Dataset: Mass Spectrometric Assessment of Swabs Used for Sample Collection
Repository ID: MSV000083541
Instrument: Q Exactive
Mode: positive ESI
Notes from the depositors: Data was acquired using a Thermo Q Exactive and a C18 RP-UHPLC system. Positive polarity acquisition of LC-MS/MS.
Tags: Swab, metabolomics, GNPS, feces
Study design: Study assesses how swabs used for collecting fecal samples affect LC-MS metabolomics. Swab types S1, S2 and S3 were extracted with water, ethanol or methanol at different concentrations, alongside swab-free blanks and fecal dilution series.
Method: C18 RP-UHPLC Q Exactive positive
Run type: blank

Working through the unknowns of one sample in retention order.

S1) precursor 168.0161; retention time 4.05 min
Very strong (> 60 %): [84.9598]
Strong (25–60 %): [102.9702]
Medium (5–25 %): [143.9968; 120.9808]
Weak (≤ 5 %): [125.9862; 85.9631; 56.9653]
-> Likely inorganic or metal-containing ion. Confidence 0.80.

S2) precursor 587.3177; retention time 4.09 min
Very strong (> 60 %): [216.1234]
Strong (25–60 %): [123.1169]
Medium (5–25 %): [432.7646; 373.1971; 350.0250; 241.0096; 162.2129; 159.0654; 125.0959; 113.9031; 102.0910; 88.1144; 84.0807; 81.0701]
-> Candidate ion formulas, none certain: C28H47N2O11+ (score 0.21, explains 76%).

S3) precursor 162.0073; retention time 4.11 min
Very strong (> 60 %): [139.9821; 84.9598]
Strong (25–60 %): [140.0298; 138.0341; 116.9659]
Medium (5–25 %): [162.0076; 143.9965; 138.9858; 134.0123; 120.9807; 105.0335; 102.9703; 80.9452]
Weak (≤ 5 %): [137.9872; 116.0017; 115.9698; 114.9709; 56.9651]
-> Likely inorganic or metal-containing ion. Confidence 0.80.

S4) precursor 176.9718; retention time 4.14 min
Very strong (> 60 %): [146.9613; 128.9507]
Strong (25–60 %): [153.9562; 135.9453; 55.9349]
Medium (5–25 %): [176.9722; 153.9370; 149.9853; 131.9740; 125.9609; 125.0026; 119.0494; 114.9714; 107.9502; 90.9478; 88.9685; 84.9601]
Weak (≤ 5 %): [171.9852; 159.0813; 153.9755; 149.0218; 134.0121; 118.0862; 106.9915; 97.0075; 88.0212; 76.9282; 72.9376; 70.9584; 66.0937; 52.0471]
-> Likely inorganic or metal-containing ion. Confidence 0.80.

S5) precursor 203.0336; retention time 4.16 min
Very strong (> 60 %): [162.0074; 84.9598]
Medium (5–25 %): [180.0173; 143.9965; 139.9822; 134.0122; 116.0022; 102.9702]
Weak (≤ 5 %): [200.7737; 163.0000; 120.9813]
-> Probably not a sample metabolite as such: calcium adduct ion, CaC5H11N2O4+. Confidence 0.66.

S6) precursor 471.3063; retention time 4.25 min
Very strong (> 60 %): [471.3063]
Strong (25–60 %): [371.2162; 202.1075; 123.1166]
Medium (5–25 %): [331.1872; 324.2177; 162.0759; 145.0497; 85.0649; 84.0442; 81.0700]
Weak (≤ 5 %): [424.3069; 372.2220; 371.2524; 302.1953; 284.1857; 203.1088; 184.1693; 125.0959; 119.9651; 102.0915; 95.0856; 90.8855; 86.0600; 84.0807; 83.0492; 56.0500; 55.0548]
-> Ion formula probably C24H43N2O7+. Confidence 0.78.
Annotated peaks: 471.3063 C24H43N2O7+ (precursor) | 371.2162 C18H31N2O6+ loss of C6H12O | 331.1872 C15H27N2O6+ loss of C9H16O | 324.2177 C18H30NO4+ loss of C6H13NO3 | 302.1953 C15H28NO5+ loss of C9H15NO2 | 284.1857 C15H26NO4+ loss of C9H17NO3 | 202.1075 C9H16NO4+ | 184.1693 C11H22NO+ | 162.0759 C6H12NO4+ | 145.0497 C6H9O4+ | 125.0959 C8H13O+ | 123.1166 C9H15+ | 102.0915 C5H12NO+ | 95.0856 C7H11+ | 86.0600 C4H8NO+ | 85.0649 C5H9O+ | 84.0807 C5H10N+ | 84.0442 C4H6NO+ | 83.0492 C5H7O+ | 81.0700 C6H9+ | 56.0500 C3H6N+ | 55.0548 C4H7+

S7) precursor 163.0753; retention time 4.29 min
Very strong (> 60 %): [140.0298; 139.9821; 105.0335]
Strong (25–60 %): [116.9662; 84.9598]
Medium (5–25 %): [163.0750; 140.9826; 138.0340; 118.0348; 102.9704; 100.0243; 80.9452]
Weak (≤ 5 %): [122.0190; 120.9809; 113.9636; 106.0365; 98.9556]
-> Ion formula probably C10H11O2+. Some main peaks are unassigned, so the spectrum may be mixed.

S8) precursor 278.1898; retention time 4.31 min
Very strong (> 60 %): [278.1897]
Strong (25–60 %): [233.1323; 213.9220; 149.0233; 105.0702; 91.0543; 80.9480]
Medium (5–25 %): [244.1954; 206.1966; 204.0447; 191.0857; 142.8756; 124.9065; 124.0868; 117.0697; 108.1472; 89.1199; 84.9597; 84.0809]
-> Composition C20H24N+; not identified further.

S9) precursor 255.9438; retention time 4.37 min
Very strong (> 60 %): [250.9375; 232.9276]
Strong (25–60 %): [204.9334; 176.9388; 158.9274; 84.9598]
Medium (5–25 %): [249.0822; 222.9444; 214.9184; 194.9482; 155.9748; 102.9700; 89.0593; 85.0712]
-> Likely inorganic or metal-containing ion. Confidence 0.80.

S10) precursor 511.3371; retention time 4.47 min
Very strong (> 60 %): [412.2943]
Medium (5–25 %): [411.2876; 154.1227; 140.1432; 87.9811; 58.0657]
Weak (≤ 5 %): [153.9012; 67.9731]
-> Candidate ion formulas, none certain: C27H47N2O7+ (score 0.41, explains 78%).

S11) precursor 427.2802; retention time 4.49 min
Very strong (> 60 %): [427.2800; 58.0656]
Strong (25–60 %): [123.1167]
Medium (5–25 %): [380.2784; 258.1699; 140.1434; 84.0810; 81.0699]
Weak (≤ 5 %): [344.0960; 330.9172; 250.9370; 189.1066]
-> Ion C22H39N2O6+, likely [M+H]+ of C22H38N2O6; structure open. Confidence 0.76.
Annotated peaks: 427.2800 C22H39N2O6+ (precursor) | 258.1699 C13H24NO4+ loss of C9H15NO2 | 140.1434 C9H18N+ | 123.1167 C9H15+ | 84.0810 C5H10N+ | 81.0699 C6H9+ | 58.0656 C3H8N+

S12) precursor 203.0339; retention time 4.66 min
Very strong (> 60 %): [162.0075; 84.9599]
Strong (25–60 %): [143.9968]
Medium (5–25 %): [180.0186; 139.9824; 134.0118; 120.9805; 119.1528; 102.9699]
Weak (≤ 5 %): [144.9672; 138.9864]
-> Probably not a sample metabolite as such: calcium adduct ion, CaC5H11N2O4+. Confidence 0.66.

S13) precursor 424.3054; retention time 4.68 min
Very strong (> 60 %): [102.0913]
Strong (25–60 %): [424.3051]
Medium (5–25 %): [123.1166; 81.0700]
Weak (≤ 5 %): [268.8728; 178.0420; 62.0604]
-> Ion C24H42NO5+, likely [M+H]+ of C24H41NO5; structure open. Confidence 0.89.
Annotated peaks: 424.3051 C24H42NO5+ (precursor) | 123.1166 C9H15+ | 102.0913 C5H12NO+ | 81.0700 C6H9+

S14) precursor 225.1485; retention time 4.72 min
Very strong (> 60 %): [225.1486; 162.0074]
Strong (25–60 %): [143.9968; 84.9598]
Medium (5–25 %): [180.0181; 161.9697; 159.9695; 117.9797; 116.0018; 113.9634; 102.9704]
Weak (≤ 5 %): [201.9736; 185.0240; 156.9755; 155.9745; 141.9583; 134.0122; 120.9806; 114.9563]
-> Composition C13H21O3+; not identified further. A better scan would help confirm this. Some main peaks are unassigned, so the spectrum may be mixed.

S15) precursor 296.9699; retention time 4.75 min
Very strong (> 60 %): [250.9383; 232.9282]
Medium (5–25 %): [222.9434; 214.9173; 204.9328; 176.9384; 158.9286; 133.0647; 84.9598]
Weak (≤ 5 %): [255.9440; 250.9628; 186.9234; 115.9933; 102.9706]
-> Likely inorganic or metal-containing ion. Confidence 0.80.

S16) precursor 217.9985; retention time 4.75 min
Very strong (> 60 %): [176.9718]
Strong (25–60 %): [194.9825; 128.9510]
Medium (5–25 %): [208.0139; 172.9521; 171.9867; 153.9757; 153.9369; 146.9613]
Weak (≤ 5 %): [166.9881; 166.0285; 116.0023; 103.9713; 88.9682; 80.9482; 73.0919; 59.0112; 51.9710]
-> Likely inorganic or metal-containing ion. Confidence 0.80.
